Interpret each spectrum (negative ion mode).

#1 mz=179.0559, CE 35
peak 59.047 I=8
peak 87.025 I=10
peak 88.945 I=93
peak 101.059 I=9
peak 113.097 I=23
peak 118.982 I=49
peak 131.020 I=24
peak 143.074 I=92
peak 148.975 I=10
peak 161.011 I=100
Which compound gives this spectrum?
Ion formula probably C6H11O6-. Another ion of the same compound would help confirm this. Some main peaks are unassigned, so the spectrum may be mixed. Observed at 1334 s.

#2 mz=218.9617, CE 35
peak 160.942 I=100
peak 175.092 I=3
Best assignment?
Ion formula C8H5Cl2O3-; adduct and structure open. A better scan would help confirm this. Some main peaks are unassigned, so the spectrum may be mixed. Observed at 1370 s.

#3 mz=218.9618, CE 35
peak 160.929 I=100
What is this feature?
Ion formula probably C8H5Cl2O3-. Some main peaks are unassigned, so the spectrum may be mixed. Observed at 1351 s.

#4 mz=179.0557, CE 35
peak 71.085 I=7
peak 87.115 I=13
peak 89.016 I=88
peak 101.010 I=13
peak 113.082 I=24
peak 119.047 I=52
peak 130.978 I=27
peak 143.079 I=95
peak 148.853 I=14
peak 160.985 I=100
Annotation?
Ion formula probably C6H11O6-. Another ion of the same compound would help confirm this. Some main peaks are unassigned, so the spectrum may be mixed. Observed at 1366 s.

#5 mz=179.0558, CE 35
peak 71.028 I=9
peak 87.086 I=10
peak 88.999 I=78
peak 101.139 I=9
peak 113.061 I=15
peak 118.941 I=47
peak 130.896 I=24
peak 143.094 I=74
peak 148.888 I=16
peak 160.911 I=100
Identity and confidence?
Ion formula probably C6H11O6-. Another ion of the same compound would help confirm this. Some main peaks are unassigned, so the spectrum may be mixed. Observed at 1339 s.

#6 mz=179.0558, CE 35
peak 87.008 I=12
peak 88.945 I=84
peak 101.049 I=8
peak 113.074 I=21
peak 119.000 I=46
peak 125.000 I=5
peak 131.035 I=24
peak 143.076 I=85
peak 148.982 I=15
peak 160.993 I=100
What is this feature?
Ion formula probably C6H11O6-. Another ion of the same compound would help confirm this. Some main peaks are unassigned, so the spectrum may be mixed. Observed at 1336 s.

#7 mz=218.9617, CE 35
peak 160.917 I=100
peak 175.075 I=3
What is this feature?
Ion formula probably C8H5Cl2O3-. A better scan would help confirm this. Some main peaks are unassigned, so the spectrum may be mixed. Observed at 1368 s.

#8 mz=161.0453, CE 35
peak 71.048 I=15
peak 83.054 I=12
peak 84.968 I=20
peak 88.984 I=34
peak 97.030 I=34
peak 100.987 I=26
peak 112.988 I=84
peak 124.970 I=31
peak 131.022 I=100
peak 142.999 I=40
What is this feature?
Ion formula probably C6H9O5-. A better scan would help confirm this. Some main peaks are unassigned, so the spectrum may be mixed. Observed at 1370 s.

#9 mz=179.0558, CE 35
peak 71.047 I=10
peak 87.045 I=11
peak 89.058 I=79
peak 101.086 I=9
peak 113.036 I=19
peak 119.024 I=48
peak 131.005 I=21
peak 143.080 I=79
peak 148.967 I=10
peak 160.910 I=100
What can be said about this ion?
Ion formula probably C6H11O6-. Another ion of the same compound would help confirm this. Some main peaks are unassigned, so the spectrum may be mixed. Observed at 1362 s.

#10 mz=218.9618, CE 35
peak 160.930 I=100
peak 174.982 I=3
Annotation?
Ion formula C8H5Cl2O3-; adduct and structure open. A better scan would help confirm this. Some main peaks are unassigned, so the spectrum may be mixed. Observed at 1354 s.

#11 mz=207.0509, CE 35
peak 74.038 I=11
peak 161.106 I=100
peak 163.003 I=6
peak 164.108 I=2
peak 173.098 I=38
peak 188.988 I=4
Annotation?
Ion formula probably C7H11O7-. Another ion of the same compound would help confirm this. Some main peaks are unassigned, so the spectrum may be mixed. Observed at 1354 s.

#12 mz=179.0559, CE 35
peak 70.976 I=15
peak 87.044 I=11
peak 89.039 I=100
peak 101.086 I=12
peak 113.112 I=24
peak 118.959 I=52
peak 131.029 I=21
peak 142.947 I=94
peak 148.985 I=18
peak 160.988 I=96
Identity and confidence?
Ion formula probably C6H11O6-. Another ion of the same compound would help confirm this. Some main peaks are unassigned, so the spectrum may be mixed. Observed at 1329 s.

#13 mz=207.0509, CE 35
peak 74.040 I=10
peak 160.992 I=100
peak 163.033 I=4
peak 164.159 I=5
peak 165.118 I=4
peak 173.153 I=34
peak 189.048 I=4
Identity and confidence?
Ion formula probably C7H11O7-. Another ion of the same compound would help confirm this. Some main peaks are unassigned, so the spectrum may be mixed. Observed at 1347 s.

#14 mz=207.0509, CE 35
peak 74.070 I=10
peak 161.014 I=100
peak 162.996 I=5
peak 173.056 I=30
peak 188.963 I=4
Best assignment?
Ion formula probably C7H11O7-. Another ion of the same compound would help confirm this. Some main peaks are unassigned, so the spectrum may be mixed. Observed at 1365 s.

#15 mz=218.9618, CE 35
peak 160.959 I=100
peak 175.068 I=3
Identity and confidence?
Ion formula C8H5Cl2O3-; adduct and structure open. A better scan would help confirm this. Some main peaks are unassigned, so the spectrum may be mixed. Observed at 1358 s.

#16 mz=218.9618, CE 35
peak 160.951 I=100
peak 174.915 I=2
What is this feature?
Ion formula C8H5Cl2O3-; adduct and structure open. A better scan would help confirm this. Some main peaks are unassigned, so the spectrum may be mixed. Observed at 1349 s.

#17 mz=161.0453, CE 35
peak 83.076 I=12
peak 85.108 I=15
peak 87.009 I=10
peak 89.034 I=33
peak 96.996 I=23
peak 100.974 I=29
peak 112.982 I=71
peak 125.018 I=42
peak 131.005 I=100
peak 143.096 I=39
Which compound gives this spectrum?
Ion formula probably C6H9O5-. A better scan would help confirm this. Some main peaks are unassigned, so the spectrum may be mixed. Observed at 1367 s.

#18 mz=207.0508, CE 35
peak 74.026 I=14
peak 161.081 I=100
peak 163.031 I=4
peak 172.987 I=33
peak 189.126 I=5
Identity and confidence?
Ion formula probably C7H11O7-. Another ion of the same compound would help confirm this. Some main peaks are unassigned, so the spectrum may be mixed. Observed at 1369 s.

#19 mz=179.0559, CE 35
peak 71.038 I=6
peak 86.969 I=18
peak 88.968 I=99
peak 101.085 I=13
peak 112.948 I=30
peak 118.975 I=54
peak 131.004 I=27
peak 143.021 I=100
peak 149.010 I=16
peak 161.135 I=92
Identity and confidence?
Ion formula probably C6H11O6-. Another ion of the same compound would help confirm this. Some main peaks are unassigned, so the spectrum may be mixed. Observed at 1330 s.

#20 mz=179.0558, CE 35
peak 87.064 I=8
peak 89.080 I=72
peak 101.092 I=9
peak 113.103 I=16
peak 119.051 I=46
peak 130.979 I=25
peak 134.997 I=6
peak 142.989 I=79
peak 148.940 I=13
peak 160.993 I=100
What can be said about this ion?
Ion formula probably C6H11O6-. Another ion of the same compound would help confirm this. Some main peaks are unassigned, so the spectrum may be mixed. Observed at 1371 s.

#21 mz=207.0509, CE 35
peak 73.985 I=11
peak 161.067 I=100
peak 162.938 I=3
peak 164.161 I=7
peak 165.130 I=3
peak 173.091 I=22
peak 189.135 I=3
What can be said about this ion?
Ion formula probably C7H11O7-. Another ion of the same compound would help confirm this. Some main peaks are unassigned, so the spectrum may be mixed. Observed at 1349 s.

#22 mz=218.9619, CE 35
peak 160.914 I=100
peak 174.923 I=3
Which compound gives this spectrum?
Ion formula probably C8H5Cl2O3-. A better scan would help confirm this. Some main peaks are unassigned, so the spectrum may be mixed. Observed at 1306 s.

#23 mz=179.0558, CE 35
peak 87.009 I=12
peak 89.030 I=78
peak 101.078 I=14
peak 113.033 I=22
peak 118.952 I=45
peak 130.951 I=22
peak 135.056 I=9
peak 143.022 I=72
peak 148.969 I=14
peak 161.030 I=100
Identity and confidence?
Ion formula probably C6H11O6-. Another ion of the same compound would help confirm this. Some main peaks are unassigned, so the spectrum may be mixed. Observed at 1341 s.

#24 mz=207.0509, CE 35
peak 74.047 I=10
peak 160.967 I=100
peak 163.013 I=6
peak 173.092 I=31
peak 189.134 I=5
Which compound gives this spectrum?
Ion formula probably C7H11O7-. Another ion of the same compound would help confirm this. Some main peaks are unassigned, so the spectrum may be mixed. Observed at 1356 s.

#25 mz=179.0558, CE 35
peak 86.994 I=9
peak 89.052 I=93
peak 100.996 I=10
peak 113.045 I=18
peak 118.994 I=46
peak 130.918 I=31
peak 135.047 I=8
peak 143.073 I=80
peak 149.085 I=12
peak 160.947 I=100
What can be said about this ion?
Ion formula probably C6H11O6-. Another ion of the same compound would help confirm this. Some main peaks are unassigned, so the spectrum may be mixed. Observed at 1348 s.

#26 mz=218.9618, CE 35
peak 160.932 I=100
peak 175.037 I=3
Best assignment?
Ion formula probably C8H5Cl2O3-. Some main peaks are unassigned, so the spectrum may be mixed. Observed at 1352 s.

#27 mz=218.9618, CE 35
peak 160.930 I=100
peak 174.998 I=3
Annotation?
Ion formula C8H5Cl2O3-; adduct and structure open. A better scan would help confirm this. Some main peaks are unassigned, so the spectrum may be mixed. Observed at 1347 s.

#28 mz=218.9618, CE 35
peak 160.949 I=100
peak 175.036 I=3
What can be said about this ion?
Ion formula probably C8H5Cl2O3-. Some main peaks are unassigned, so the spectrum may be mixed. Observed at 1360 s.

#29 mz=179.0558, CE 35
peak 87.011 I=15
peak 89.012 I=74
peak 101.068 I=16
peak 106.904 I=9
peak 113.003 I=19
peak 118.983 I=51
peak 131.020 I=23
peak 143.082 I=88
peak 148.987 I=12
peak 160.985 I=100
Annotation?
Ion formula probably C6H11O6-. Another ion of the same compound would help confirm this. Some main peaks are unassigned, so the spectrum may be mixed. Observed at 1345 s.

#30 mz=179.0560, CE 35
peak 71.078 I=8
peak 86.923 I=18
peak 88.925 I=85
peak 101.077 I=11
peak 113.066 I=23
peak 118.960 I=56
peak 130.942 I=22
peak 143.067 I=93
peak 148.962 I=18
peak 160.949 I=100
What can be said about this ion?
Ion formula probably C6H11O6-. Another ion of the same compound would help confirm this. Some main peaks are unassigned, so the spectrum may be mixed. Observed at 1332 s.

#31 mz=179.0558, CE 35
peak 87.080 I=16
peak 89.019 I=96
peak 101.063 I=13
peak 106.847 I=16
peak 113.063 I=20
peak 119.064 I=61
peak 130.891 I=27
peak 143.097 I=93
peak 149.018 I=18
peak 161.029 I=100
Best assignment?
Ion formula probably C6H11O6-. Another ion of the same compound would help confirm this. Some main peaks are unassigned, so the spectrum may be mixed. Observed at 1350 s.

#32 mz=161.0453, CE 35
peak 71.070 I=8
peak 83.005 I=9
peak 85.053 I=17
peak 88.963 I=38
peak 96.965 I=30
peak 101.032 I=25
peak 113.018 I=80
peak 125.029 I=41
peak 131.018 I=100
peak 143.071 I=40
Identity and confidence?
Ion formula probably C6H9O5-. A better scan would help confirm this. Some main peaks are unassigned, so the spectrum may be mixed. Observed at 1362 s.

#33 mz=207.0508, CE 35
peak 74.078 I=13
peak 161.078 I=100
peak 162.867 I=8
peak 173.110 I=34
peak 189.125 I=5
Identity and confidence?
Ion formula probably C7H11O7-. Another ion of the same compound would help confirm this. Some main peaks are unassigned, so the spectrum may be mixed. Observed at 1363 s.

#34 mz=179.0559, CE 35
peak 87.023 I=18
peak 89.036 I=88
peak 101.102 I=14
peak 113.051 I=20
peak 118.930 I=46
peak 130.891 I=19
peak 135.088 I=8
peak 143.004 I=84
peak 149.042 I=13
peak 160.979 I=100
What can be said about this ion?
Ion formula probably C6H11O6-. Another ion of the same compound would help confirm this. Some main peaks are unassigned, so the spectrum may be mixed. Observed at 1327 s.

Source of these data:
Listed for the study as a whole: Jatropha curcas, blank sample
MS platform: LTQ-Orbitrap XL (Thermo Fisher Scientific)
Sample: organism: Jatropha curcas; tissue: fruit; isolate: KDRI2022_SE15_JC0003
Data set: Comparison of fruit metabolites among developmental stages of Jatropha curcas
